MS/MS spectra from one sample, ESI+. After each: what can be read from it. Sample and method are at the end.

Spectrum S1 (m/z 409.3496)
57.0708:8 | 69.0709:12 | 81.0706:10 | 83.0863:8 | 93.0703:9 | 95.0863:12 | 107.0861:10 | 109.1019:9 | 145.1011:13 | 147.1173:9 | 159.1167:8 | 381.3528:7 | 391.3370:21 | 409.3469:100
By mass alone: 147.1173 C11H15+, 145.1011 C11H13+, 109.1019 C8H13+, 107.0861 C8H11+, 95.0863 C7H11+, 93.0703 C7H9+, 83.0863 C6H11+, 81.0706 C6H9+. Elutes at 414 s.

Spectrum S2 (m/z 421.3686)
57.0708:23 (C4H9+) | 69.0708:42 (C5H9+) | 71.0864:19 (C5H11+) | 81.0706:20 (C6H9+) | 83.0500:33 (C5H7O+) | 83.0862:23 (C6H11+) | 95.0861:22 (C7H11+) | 97.1018:14 (C7H13+) | 109.1017:9 (C8H13+) | 123.0810:9 (C8H11O+) | 137.0599:44 (C8H9O2+) | 375.3616:16 | 403.3580:54 (C27H47O2+ (loss of H2O)) | 421.3682:100 (precursor)
Likely formula C27H48O3 ([M+H]+, ion C27H49O3+). Estimated probability 0.70. Elutes at 417 s.

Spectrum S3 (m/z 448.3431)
85.0657:47 (C5H9O+) | 93.0706:13 (C7H9+) | 135.0808:37 (C9H11O+) | 151.0756:68 (C9H11O2+) | 153.0914:100 (C9H13O2+) | 181.1588:10 (C12H21O+) | 205.1226:7 (C13H17O2+) | 213.1289:12 (C15H17O+) | 231.1384:86 (C15H19O2+) | 249.1492:7 (C15H21O3+) | 333.2425:20 (C21H33O3+) | 413.3039:13 | 431.3147:16 | 448.3456:16 (precursor)
Likely formula C27H42O4 ([M+NH4]+, ion C27H46NO4+). Estimated probability 0.83. Elutes at 418 s.

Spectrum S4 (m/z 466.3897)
59.0501:4 (C3H7O+) | 91.0550:3 | 93.0707:34 (C7H9+) | 105.0705:5 (C8H9+) | 107.0860:4 (C8H11+) | 109.1019:5 (C8H13+) | 133.1019:20 (C10H13+) | 135.0808:100 (C9H11O+) | 175.1118:5 (C12H15O+) | 193.1227:14 (C12H17O2+) | 378.9084:5 | 378.9517:4
Likely formula C28H48O4 ([M+NH4]+, ion C28H52NO4+). Estimated probability 0.73. Elutes at 420 s.

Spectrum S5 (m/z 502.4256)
69.0709:10 (C5H9+) | 81.0705:4 (C6H9+) | 89.0605:5 | 95.0862:22 (C7H11+) | 99.0452:4 (C5H7O2+) | 109.1020:15 (C8H13+) | 149.1328:5 (C11H17+) | 205.1959:16 (C15H25+) | 387.3250:4 | 403.1282:3 | 439.3611:4 | 457.3732:9 | 485.3522:4 | 502.4290:100 (precursor)
Tentative composition C32H56NO3+. Estimated probability 0.74. Elutes at 423 s.

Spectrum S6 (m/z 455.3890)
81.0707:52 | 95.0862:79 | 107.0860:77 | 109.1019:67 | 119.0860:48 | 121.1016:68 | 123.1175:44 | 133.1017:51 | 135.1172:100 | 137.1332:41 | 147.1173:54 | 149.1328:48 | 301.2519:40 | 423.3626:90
Ranked ion formulas (unconfirmed): C31H51O2+ (score 0.87, explains 91%). Assuming C31H51O2+: peaks explained: 423.3626 C30H47O+, 149.1328 C11H17+, 147.1173 C11H15+, 137.1332 C10H17+, 135.1172 C10H15+, 133.1017 C10H13+, 123.1175 C9H15+, 121.1016 C9H13+, 119.0860 C9H11+, 109.1019 C8H13+, 107.0860 C8H11+, 95.0862 C7H11+, 81.0707 C6H9+. Elutes at 423 s.

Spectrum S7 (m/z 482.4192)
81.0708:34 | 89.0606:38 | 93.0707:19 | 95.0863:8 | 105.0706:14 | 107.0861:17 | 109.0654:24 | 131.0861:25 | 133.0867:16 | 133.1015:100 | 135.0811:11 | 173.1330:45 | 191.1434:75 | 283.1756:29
By mass alone: 173.1330 C13H17+, 135.0811 C9H11O+, 133.1015 C10H13+, 133.0867 C6H13O3+, 131.0861 C10H11+, 109.0654 C7H9O+, 107.0861 C8H11+, 105.0706 C8H9+, 95.0863 C7H11+, 93.0707 C7H9+, 89.0606 C4H9O2+. Possible markers: 133.0867 (polyethylene glycol unit), 89.0606 (polyethylene glycol unit). Elutes at 425 s.

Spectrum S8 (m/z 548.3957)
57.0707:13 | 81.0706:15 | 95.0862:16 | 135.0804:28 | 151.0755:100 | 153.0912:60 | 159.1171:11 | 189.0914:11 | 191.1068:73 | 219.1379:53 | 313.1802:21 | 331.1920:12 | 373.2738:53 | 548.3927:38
By mass alone: 159.1171 C12H15+, 95.0862 C7H11+, 81.0706 C6H9+. Ranked ion formulas (unconfirmed): C32H54NO6+ (score 0.50, explains 88%). Elutes at 426 s.

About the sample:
Organism: Euonymus indicus
Instrument: Q Exactive
Preparation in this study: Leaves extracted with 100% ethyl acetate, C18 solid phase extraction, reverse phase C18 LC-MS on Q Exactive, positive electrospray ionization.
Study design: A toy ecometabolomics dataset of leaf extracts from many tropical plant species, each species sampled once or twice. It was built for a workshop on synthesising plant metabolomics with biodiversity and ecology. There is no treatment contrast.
Extract: ethyl acetate (100%)
Material: leaves
Method: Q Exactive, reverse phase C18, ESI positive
Study: sdiv ecometabolomics toydataset
Keywords: ecometabolomics
